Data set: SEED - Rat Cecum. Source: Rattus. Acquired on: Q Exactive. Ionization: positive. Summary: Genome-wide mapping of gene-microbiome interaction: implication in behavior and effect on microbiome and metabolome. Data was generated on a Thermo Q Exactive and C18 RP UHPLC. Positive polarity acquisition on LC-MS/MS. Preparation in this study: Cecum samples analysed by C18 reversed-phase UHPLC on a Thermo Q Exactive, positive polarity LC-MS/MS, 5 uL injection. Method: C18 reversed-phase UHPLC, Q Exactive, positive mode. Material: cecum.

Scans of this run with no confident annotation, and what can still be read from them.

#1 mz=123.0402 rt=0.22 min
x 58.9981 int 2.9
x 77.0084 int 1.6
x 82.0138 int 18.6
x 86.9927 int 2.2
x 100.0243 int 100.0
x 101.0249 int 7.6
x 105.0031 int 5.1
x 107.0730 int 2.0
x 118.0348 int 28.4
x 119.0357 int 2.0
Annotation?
Likely magnesium adduct ion: MgC4H7N2O+.

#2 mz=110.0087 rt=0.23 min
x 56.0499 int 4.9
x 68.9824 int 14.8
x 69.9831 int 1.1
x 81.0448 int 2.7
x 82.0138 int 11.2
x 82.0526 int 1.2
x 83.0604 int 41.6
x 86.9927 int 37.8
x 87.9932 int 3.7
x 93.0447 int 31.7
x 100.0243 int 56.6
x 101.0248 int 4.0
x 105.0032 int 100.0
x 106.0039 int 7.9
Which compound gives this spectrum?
Likely magnesium adduct ion: MgC3H4NO2+.

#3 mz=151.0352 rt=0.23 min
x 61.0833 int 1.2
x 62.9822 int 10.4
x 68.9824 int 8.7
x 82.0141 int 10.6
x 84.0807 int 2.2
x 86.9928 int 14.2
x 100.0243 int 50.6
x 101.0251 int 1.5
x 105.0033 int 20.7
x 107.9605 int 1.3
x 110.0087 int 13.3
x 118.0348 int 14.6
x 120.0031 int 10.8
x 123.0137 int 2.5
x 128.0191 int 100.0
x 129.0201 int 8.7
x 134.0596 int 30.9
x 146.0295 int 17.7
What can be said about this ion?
Likely magnesium adduct ion: MgC5H7N2O2+.

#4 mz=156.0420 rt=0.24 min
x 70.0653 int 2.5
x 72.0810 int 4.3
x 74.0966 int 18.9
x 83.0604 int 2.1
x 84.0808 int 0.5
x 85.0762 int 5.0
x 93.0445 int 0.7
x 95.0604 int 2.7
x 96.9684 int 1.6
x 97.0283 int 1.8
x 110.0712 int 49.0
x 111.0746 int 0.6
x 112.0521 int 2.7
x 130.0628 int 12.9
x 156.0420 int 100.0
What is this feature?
Reads as inorganic or metal-containing ion. A better scan would help confirm this.

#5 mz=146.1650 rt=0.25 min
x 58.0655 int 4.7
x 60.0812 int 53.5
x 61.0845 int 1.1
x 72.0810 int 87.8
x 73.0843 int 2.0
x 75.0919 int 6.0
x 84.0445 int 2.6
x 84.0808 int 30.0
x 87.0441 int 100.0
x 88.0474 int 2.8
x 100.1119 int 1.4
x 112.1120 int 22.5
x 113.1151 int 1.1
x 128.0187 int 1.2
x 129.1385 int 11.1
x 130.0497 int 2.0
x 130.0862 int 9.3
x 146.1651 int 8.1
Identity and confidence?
Composition C7H20N3+; not identified further.

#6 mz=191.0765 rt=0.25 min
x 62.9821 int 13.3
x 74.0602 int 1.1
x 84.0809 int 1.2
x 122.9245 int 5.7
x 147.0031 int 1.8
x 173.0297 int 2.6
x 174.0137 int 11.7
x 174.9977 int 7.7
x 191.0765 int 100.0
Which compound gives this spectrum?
Not annotated.

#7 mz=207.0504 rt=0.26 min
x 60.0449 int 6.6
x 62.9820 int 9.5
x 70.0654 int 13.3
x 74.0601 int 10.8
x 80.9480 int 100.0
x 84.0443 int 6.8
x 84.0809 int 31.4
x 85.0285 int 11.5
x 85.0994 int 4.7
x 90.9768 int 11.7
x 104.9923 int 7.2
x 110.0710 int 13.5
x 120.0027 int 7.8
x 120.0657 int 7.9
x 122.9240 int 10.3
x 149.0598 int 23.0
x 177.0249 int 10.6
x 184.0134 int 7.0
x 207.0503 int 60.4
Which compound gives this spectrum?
Small ions: 110.0710 C5H8N3+, 85.0285 C4H5O2+, 84.0443 C4H6NO+, 60.0449 C2H6NO+.

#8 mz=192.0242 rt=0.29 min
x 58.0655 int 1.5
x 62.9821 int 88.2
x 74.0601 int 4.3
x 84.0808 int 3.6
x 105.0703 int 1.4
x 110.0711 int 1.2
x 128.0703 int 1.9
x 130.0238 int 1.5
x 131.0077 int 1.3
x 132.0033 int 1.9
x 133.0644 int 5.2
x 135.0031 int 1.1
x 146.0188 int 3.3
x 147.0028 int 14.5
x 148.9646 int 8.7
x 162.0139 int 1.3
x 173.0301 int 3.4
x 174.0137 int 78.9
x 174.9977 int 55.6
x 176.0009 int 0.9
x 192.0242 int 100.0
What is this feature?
Mass differences fit NH3 to 174.9977, H2O to 174.0137, CH3NO to 147.0028, C5H7NO3 to 62.9821.

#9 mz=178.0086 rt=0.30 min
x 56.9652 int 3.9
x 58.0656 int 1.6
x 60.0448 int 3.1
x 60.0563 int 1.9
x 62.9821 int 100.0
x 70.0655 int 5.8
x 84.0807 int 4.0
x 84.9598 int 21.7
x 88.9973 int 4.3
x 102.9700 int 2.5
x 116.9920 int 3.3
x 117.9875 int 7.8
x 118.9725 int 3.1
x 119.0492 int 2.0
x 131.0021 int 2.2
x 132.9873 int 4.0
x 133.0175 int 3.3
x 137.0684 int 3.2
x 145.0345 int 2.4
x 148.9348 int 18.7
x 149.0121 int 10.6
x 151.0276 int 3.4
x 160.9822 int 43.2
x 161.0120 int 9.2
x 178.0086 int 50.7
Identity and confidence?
Mass differences fit NH3 to 160.9822.

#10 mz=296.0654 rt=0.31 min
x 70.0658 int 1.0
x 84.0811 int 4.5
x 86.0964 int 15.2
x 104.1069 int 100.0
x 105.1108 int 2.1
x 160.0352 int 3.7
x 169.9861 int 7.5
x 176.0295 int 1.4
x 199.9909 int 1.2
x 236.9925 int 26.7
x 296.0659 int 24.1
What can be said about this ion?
Likely Glycero-3-phosphocholine, C[N+](C)(C)CCOP(=O)([O-])OCC(O)CO (C8H20NO6P, [M+K]+).
Peaks: m/z 84.0811 C5H10N+; m/z 86.0964 C5H12N+; m/z 104.1069 C5H14NO+ choline; m/z 236.9925 C5H11KO6P+ (C3H9N lost); m/z 296.0659 C8H20KNO6P+ precursor
Ranked candidates for C8H20NO6P [M+K]+: Glycero-3-phosphocholine, C[N+](C)(C)CCOP(=O)([O-])OCC(O)CO (0.79); something else (0.21)

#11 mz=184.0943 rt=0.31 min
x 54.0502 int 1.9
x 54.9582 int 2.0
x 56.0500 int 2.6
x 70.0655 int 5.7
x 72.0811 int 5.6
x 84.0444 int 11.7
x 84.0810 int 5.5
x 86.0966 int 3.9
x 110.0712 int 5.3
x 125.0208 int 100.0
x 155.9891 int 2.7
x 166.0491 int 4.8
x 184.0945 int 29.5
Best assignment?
[M+Na]+ of C7H15NO3; best candidate, uncertain: Carnitine, C[N+](C)(C)CC(O)CC(=O)O.
Peaks: m/z 70.0655 C4H8N+ (C3H7NaO3 lost); m/z 72.0811 C4H10N+ (C3H5NaO3 lost); m/z 84.0444 C4H6NO+ (C3H9NaO2 lost); m/z 84.0810 C5H10N+ (C2H5NaO3 lost); m/z 125.0208 C4H6NaO3+ (C3H9N lost); m/z 184.0945 C7H15NNaO3+ precursor
Ranked candidates for C7H16NO3 [M+Na]+: Carnitine, C[N+](C)(C)CC(O)CC(=O)O (0.57); something else (0.43)

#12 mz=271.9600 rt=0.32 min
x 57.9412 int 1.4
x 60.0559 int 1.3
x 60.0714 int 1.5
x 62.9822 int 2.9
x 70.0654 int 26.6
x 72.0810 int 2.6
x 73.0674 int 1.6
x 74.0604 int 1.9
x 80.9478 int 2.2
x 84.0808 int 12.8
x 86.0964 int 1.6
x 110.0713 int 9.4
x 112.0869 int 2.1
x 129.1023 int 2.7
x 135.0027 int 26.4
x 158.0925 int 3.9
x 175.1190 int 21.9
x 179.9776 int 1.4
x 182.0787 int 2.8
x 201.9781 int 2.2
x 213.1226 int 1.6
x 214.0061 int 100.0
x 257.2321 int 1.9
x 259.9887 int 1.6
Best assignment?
Small ions: 70.0654 C4H8N+.

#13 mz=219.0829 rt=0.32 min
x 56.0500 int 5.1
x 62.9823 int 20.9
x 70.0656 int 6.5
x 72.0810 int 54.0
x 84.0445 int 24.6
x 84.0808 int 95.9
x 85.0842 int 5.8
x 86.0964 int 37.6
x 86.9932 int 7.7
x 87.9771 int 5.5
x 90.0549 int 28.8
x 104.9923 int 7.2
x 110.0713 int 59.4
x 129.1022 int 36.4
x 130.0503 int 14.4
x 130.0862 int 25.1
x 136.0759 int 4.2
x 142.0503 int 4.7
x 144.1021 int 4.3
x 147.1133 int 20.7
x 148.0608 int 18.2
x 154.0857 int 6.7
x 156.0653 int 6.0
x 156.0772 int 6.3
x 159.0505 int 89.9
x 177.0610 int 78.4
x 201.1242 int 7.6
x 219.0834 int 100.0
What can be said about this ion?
Unassigned.

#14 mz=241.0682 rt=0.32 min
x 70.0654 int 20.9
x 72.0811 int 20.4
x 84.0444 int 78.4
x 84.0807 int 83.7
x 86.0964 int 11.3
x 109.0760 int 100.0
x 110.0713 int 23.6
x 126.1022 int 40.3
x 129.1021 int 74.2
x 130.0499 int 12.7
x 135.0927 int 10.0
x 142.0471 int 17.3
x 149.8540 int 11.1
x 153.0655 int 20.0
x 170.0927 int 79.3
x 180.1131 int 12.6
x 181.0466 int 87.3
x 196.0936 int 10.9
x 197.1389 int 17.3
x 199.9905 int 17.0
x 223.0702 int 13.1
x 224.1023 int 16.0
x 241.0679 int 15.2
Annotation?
Mass differences fit C2H4O2 to 181.0466. Small ions: 130.0499 C5H8NO3+, 110.0713 C5H8N3+, 109.0760 C6H9N2+, 84.0444 C4H6NO+, 70.0654 C4H8N+.

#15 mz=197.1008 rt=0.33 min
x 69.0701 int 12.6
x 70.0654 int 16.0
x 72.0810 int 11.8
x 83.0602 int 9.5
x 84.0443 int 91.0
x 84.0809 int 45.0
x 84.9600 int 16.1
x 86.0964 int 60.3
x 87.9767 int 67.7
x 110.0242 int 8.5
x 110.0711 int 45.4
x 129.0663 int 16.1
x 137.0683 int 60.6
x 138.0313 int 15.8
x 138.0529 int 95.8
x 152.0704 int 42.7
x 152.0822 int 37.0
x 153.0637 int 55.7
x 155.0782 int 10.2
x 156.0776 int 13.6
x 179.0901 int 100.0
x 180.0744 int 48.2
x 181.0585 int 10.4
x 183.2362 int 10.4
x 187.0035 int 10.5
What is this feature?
Likely Arginine, NC(N)=NCCCC(N)C(=O)O (C6H14N4O2, [M+Na]+). Likely class: Carboxylic acids and derivatives.
Peaks: m/z 70.0654 C4H8N+ (C2H6N3NaO2 lost); m/z 72.0810 C4H10N+ (C2H4N3NaO2 lost); m/z 83.0602 C4H7N2+ (C2H7N2NaO2 lost); m/z 84.0443 C4H6NO+ (C2H8N3NaO lost); m/z 84.0809 C5H10N+ (CH4N3NaO2 lost); m/z 86.0964 C5H12N+ (CH2N3NaO2 lost); m/z 110.0711 C5H8N3+ (CH6NNaO2 lost); m/z 129.0663 C5H9N2O2+ (CH5N2Na lost); m/z 137.0683 C5H10N2NaO+ (CH4N2O lost); m/z 138.0529 C5H9NNaO2+ (CH5N3 lost); m/z 153.0637 C5H10N2NaO2+ (CH4N2 lost); m/z 155.0782 C5H12N2NaO2+ (CH2N2 lost); m/z 156.0776 C6H10N3O2+ (H4NNa lost); m/z 179.0901 C6H12N4NaO+ (H2O lost); m/z 180.0744 C6H11N3NaO2+ (NH3 lost)
Ranked candidates for C6H14N4O2 [M+Na]+: Arginine, NC(N)=NCCCC(N)C(=O)O (0.88); something else (0.12)

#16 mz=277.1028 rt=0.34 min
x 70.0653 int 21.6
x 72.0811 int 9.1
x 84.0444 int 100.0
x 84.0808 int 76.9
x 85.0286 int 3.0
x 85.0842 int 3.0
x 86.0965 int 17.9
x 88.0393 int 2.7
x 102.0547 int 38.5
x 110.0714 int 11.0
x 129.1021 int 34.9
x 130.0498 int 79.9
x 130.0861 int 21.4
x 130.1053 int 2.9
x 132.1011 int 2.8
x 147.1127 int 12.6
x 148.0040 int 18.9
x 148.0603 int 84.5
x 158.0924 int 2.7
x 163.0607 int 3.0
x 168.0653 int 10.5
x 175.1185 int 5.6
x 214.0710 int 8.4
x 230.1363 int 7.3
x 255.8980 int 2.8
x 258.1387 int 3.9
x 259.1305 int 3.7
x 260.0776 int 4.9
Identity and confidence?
Likely .gamma.-Glutamyl-L-glutamic Acid, NC(CCC(=O)NC(CCC(=O)O)C(=O)O)C(=O)O (C10H16N2O7, [M+H]+). Likely class: Carboxylic acids and derivatives.
Peaks: m/z 70.0653 C4H8N+; m/z 72.0811 C4H10N+; m/z 84.0444 C4H6NO+ (C6H11NO6 lost); m/z 84.0808 C5H10N+ (C5H7NO7 lost); m/z 86.0965 C5H12N+ (C5H5NO7 lost); m/z 102.0547 C4H8NO2+ (C6H9NO5 lost); m/z 129.1021 C6H13N2O+ (C4H4O6 lost); m/z 130.0498 C5H8NO3+ (C5H9NO4 lost); m/z 130.0861 C6H12NO2+ (C4H5NO5 lost); m/z 147.1127 C6H15N2O2+ (C4H2O5 lost); m/z 148.0603 C5H10NO4+ (C5H7NO3 lost); m/z 168.0653 C8H10NO3+ (C2H7NO4 lost); m/z 214.0710 C9H12NO5+ (CH5NO2 lost)
Ranked candidates for C10H16N2O7 [M+H]+: .gamma.-Glutamyl-L-glutamic Acid, NC(CCC(=O)NC(CCC(=O)O)C(=O)O)C(=O)O (0.76); Glu-glu, NC(CCC(=O)O)C(=O)NC(CCC(=O)O)C(=O)O (0.05); something else (0.19)

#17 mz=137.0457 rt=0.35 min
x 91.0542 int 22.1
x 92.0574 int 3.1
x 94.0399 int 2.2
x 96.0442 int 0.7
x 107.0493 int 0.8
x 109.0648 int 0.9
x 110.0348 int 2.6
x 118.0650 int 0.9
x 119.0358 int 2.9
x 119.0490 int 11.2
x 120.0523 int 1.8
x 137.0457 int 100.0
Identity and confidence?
Composition C5H5N4O+; not identified further.

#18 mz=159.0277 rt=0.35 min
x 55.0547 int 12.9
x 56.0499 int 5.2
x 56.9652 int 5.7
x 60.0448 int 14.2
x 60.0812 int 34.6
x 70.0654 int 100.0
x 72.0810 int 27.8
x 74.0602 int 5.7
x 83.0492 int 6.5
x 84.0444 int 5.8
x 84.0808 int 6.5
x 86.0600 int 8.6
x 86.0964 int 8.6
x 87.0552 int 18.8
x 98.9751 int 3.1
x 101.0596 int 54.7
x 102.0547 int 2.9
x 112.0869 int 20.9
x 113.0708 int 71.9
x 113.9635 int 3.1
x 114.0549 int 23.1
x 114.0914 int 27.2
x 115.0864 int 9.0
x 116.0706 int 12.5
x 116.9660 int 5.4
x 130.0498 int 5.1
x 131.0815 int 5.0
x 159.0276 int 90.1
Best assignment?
Composition C5H4N4NaO+; not identified further. May be an in-source fragment. Much of the strong signal is not assigned to this ion.

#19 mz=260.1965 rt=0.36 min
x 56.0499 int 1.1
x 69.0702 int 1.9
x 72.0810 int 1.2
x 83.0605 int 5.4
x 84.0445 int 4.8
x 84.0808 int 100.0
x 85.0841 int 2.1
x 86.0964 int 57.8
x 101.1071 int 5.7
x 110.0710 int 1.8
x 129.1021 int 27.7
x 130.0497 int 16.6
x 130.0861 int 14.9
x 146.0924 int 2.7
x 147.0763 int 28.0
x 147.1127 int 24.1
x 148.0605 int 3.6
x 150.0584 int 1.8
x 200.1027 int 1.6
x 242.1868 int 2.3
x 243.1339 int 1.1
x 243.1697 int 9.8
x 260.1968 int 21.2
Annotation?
[M+H]+ of C12H25N3O3; probably H-Lys-Leu-OH, CC(C)CC(NC(=O)C(N)CCCCN)C(=O)O or a near isomer. Likely class: Carboxylic acids and derivatives.
Peaks: m/z 83.0605 C4H7N2+ (C8H19NO3 lost); m/z 84.0445 C4H6NO+ (C8H20N2O2 lost); m/z 84.0808 C5H10N+ (C7H16N2O3 lost); m/z 86.0964 C5H12N+ (C7H14N2O3 lost); m/z 101.1071 C5H13N2+ (C7H13NO3 lost); m/z 129.1021 C6H13N2O+ (C6H13NO2 lost); m/z 130.0497 C5H8NO3+ (C7H18N2 lost); m/z 130.0861 C6H12NO2+ (C6H14N2O lost); m/z 147.0763 C5H11N2O3+ (C7H15N lost); m/z 147.1127 C6H15N2O2+ (C6H11NO lost); m/z 243.1697 C12H23N2O3+ (NH3 lost); m/z 260.1968 C12H26N3O3+ precursor
Ranked candidates for C12H25N3O3 [M+H]+: Lysyl-Isoleucine, CCC(C)C(NC(=O)C(N)CCCCN)C(=O)O (0.09); isoleucyl-lysine, CCC(C)C(N)C(=O)NC(CCCCN)C(=O)O (0.05); H-Lys-Leu-OH, CC(C)CC(NC(=O)C(N)CCCCN)C(=O)O (0.05); 6-amino-2-(2-aminohexanoylamino)hexanoic acid, CCCCC(N)C(=O)NC(CCCCN)C(=O)O (0.03); something else (0.78)
